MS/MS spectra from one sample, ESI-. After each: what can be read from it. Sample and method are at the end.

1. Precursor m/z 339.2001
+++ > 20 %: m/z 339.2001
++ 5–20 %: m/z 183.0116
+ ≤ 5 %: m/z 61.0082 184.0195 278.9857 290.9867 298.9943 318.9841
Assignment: Ion C19H31O3S-, likely [M-H]- of C19H32O3S; structure open. Retention time: 1011 s.

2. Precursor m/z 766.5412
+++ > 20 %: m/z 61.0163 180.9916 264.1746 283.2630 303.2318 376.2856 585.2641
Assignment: Tentative composition C43H77NO8P-. A better scan would help confirm this. Retention time: 1013 s.
Peak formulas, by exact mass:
376.2856: C23H38NO3-
264.1746: C12H27NO3P-
180.9916: C4H6O6P-

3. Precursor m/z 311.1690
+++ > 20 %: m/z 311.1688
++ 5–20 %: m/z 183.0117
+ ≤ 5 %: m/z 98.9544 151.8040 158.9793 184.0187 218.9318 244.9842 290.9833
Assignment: Composition C17H27O3S-; not identified further. Retention time: 1014 s.

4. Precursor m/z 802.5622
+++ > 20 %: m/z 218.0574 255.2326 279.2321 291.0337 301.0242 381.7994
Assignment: Tentative composition C43H81NO10P-. Retention time: 1017 s.

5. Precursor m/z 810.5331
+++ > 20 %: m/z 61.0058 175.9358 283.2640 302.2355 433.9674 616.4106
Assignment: Tentative composition C44H77NO10P-. A better scan would help confirm this. Retention time: 1019 s.

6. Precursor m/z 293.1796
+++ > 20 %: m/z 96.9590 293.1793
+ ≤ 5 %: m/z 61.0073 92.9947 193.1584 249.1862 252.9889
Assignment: Ion C14H29O4S-, likely [M-H]- of C14H30O4S; structure open. Retention time: 1021 s.

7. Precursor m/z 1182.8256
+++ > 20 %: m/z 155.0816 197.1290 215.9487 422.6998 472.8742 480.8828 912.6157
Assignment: Tentative composition C62H108N11O11-. This ion alone may not settle the call. Retention time: 1023 s.
Peak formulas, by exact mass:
912.6157: C44H82N9O11-
197.1290: C8H15N5O-•
155.0816: C5H9N5O-•

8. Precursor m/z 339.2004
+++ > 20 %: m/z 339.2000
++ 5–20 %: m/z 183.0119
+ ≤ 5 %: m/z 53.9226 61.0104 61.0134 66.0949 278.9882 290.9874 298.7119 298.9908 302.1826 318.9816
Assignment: Ion C19H31O3S-, likely [M-H]- of C19H32O3S; structure open. Retention time: 1023 s.

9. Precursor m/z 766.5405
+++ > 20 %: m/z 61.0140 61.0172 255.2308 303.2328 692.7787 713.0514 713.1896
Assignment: Tentative composition C43H77NO8P-. Much of the strong signal is not assigned to this ion. Retention time: 1024 s.

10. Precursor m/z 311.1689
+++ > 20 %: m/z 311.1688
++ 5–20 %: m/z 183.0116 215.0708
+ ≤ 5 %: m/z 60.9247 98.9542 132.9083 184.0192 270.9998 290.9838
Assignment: Ion C17H27O3S-, likely [M-H]- of C17H28O3S; structure open. Retention time: 1025 s.

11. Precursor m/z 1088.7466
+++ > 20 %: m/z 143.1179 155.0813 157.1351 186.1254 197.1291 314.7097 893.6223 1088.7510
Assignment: Tentative composition C55H98N11O11-. A better scan would help confirm this. Retention time: 1031 s.
Possible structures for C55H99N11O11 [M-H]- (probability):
CCC1NC(=O)CN(C)C(=O)C(C(C)C)N(C)C(=O)C(CC(C)C)N(C)C(=O)C(CC(C)C)N(C)C(=O)C(C)NC(=O)C(C)NC(=O)C(CC(C)C)N(C)C(=O)C(C(C)C)NC(=O)C(CC(C)C)N(C)C(=O)CN(C)C1=O, p=0.18
not listed, p=0.82
Peak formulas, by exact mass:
1088.7510: C55H98N11O11- (precursor)
197.1291: C8H15N5O-•
186.1254: C8H16N3O2-
157.1351: C8H17N2O-

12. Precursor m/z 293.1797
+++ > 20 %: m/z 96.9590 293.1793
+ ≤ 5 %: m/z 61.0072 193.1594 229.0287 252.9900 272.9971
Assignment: Ion C14H29O4S-, likely [M-H]- of C14H30O4S; structure open. Retention time: 1033 s.

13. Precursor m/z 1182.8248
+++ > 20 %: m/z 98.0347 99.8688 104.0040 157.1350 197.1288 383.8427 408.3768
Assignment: Tentative composition C62H108N11O11-. This ion alone may not settle the call. Retention time: 1034 s.
Peak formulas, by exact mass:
408.3768: C30H48-•
197.1288: C8H15N5O-•
157.1350: C8H17N2O-

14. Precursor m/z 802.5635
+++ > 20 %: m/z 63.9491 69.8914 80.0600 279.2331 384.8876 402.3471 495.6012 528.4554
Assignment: Tentative composition C43H81NO10P-. A better scan would help confirm this. Much of the strong signal is not assigned to this ion. Retention time: 1040 s.

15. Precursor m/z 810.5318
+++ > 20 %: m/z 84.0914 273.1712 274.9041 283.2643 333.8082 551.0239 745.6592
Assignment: Tentative composition C44H77NO10P-. A better scan would help confirm this. Much of the strong signal is not assigned to this ion. Retention time: 1042 s.

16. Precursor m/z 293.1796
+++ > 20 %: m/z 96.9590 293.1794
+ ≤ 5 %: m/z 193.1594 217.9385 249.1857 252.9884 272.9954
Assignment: Ion C14H29O4S-, likely [M-H]- of C14H30O4S; structure open. Retention time: 1044 s.

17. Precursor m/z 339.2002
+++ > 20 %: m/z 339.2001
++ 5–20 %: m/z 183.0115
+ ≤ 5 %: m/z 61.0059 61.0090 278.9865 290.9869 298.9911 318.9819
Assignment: Ion C19H31O3S-, likely [M-H]- of C19H32O3S; structure open. Retention time: 1046 s.

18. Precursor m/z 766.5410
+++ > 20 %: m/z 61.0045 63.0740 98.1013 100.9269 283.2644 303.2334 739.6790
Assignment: Tentative composition C43H77NO8P-. A better scan would help confirm this. Much of the strong signal is not assigned to this ion. Retention time: 1047 s.

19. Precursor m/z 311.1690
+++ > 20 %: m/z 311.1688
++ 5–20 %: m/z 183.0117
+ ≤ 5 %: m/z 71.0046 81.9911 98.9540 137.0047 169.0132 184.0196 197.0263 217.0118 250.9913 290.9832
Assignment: Ion C17H27O3S-, likely [M-H]- of C17H28O3S; structure open. Retention time: 1049 s.

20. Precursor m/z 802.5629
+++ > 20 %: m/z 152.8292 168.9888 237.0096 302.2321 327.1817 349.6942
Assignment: Tentative composition C43H81NO10P-. A better scan would help confirm this. Retention time: 1051 s.

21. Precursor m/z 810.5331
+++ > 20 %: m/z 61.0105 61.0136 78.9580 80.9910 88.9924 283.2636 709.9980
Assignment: Tentative composition C44H77NO10P-. A better scan would help confirm this. Much of the strong signal is not assigned to this ion. Retention time: 1053 s.

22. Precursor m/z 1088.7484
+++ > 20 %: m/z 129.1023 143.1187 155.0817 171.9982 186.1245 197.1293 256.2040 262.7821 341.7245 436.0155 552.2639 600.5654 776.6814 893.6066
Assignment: Tentative composition C55H98N11O11-. A better scan would help confirm this. Retention time: 1054 s.
Possible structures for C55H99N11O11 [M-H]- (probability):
CCC1NC(=O)CN(C)C(=O)C(C(C)C)N(C)C(=O)C(CC(C)C)N(C)C(=O)C(CC(C)C)N(C)C(=O)C(C)NC(=O)C(C)NC(=O)C(CC(C)C)N(C)C(=O)C(C(C)C)NC(=O)C(CC(C)C)N(C)C(=O)CN(C)C1=O, p=0.18
not listed, p=0.82
Peak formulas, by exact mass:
256.2040: C13H26N3O2-
155.0817: C5H9N5O-•
143.1187: C7H15N2O-

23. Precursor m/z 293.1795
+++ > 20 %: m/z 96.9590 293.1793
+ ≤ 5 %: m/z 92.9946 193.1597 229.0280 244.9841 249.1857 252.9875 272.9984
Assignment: Ion C14H29O4S-, likely [M-H]- of C14H30O4S; structure open. Retention time: 1056 s.

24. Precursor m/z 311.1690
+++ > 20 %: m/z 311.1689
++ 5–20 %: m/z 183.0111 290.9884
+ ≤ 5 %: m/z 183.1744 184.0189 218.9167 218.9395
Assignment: Ion C17H27O3S-, likely [M-H]- of C17H28O3S; structure open. Retention time: 1059 s.

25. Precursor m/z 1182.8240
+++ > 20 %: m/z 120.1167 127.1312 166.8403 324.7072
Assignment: Tentative composition C62H108N11O11-. This ion alone may not settle the call. Much of the strong signal is not assigned to this ion. Retention time: 1078 s.

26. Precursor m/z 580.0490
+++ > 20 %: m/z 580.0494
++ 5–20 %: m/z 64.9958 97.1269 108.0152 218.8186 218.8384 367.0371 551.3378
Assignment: Likely inorganic or metal-containing ion. A better scan would help confirm this. Retention time: 1081 s.

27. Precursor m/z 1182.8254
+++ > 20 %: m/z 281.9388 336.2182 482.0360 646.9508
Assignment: Tentative composition C62H108N11O11-. This ion alone may not settle the call. Much of the strong signal is not assigned to this ion. Retention time: 1100 s.

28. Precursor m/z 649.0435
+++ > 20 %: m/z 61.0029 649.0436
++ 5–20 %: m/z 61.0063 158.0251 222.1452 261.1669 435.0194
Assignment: Likely inorganic or metal-containing ion. A better scan would help confirm this. Retention time: 1101 s.

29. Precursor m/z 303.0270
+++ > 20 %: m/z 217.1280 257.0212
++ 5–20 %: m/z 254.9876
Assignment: Likely inorganic or metal-containing ion. A better scan would help confirm this. Retention time: 1104 s.

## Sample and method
Source: Mus musculus
Instrument: Thermo Q Exactive HF-X Orbitrap
Sample: material: liver; genotype: wild type; strain: C57BL/6J; extract: water/methanol/MTBE liquid-liquid partition; method: reversed phase C18 lipidomics, positive/negative switching; experimental factor(s): p53 +/+
Dataset: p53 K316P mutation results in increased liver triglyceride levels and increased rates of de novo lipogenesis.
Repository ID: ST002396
